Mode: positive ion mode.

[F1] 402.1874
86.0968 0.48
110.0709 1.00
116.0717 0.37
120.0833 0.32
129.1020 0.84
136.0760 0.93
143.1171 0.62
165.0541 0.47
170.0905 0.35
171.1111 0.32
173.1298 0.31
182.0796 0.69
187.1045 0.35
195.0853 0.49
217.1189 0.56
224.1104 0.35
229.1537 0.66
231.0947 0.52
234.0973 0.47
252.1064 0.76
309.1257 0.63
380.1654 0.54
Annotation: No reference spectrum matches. Formula: undetermined. Small ions: 136.0760 C8H10NO+, 110.0709 C5H8N3+, 86.0968 C5H12N+. Commonly read as 136.0760 (tyrosine immonium), 110.0709 (histidine immonium), 86.0968 (leucine or isoleucine immonium), though other structures fit. Eluted at 2.7 min.

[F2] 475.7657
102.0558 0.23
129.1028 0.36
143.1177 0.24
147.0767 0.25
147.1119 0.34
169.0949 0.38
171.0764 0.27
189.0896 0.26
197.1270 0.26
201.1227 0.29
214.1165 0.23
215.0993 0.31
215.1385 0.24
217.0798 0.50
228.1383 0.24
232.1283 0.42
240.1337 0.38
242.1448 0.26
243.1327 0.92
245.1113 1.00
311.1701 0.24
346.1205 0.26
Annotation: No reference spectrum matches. Formula: undetermined. Small ions: 171.0764 C7H11N2O3+, 147.0767 C5H11N2O3+, 129.1028 C6H13N2O+, 102.0558 C4H8NO2+. Eluted at 2.7 min.

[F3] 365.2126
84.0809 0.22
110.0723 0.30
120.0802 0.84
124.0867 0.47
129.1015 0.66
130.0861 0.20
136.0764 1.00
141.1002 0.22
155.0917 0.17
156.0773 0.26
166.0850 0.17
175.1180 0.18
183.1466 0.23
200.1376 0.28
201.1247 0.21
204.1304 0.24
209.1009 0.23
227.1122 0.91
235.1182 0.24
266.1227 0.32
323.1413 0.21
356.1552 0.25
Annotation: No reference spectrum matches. Formula: undetermined. Small ions: 136.0764 C8H10NO+, 124.0867 C6H10N3+, 120.0802 C8H10N+, 84.0809 C5H10N+. Commonly read as 136.0764 (tyrosine immonium), 120.0802 (phenylalanine immonium), 84.0809 (lysine or pipecolate immonium), though other structures fit. Eluted at 2.8 min.

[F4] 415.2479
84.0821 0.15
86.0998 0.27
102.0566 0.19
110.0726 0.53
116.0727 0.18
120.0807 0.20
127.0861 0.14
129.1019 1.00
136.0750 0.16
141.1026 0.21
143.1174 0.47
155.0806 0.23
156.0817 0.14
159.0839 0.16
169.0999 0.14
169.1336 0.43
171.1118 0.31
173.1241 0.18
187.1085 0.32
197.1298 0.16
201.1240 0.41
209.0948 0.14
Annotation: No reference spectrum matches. Formula: undetermined. Small ions: 169.1336 C9H17N2O+, 141.1026 C7H13N2O+, 120.0807 C8H10N+. Commonly read as 120.0807 (phenylalanine immonium), though other structures fit. Eluted at 2.7 min.

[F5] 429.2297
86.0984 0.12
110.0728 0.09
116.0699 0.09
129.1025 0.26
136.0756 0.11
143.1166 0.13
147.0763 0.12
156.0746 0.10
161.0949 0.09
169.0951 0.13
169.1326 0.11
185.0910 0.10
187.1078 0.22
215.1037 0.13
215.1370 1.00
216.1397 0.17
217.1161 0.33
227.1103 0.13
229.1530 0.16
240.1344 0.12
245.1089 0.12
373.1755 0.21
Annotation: Best ion formula, uncertain: C19H33N4O7+. A better scan would help confirm this. Eluted at 2.7 min.

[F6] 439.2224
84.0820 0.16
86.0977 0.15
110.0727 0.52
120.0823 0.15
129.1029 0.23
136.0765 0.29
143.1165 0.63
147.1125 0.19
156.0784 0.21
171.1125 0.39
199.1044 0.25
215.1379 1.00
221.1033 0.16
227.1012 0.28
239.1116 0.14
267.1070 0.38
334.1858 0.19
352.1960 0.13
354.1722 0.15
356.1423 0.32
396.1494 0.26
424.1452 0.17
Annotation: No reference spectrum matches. Formula: undetermined. Small ions: 147.1125 C6H15N2O2+, 136.0765 C8H10NO+, 129.1029 C6H13N2O+. Commonly read as 136.0765 (tyrosine immonium), though other structures fit. Eluted at 2.8 min.

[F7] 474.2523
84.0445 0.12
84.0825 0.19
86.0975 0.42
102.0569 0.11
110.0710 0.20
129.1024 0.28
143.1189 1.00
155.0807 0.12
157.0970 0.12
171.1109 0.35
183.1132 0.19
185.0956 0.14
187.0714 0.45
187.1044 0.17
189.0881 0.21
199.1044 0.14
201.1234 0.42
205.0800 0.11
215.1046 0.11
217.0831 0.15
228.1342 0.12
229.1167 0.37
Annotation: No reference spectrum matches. Formula: undetermined. Small ions: 129.1024 C6H13N2O+, 110.0710 C5H8N3+, 84.0445 C4H6NO+. Commonly read as 110.0710 (histidine immonium), though other structures fit. Eluted at 2.7 min.

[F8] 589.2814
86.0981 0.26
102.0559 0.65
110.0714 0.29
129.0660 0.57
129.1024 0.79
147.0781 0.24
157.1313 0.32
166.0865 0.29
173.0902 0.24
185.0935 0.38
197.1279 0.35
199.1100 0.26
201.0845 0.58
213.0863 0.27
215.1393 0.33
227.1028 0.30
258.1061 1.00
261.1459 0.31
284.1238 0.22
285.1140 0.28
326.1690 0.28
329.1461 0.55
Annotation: C24H41N6O11+; most likely C24H40N6O11 as [M+H]+. No structure assigned. A better scan would help confirm this. Eluted at 2.7 min.

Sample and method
Source: Mus musculus
Acquired on: maXis 4G
Sample metadata: extract: methanol-water (7:3); material: duodenum; treatment: vehicle
Data set: Bile acids gavage experiment
Accession: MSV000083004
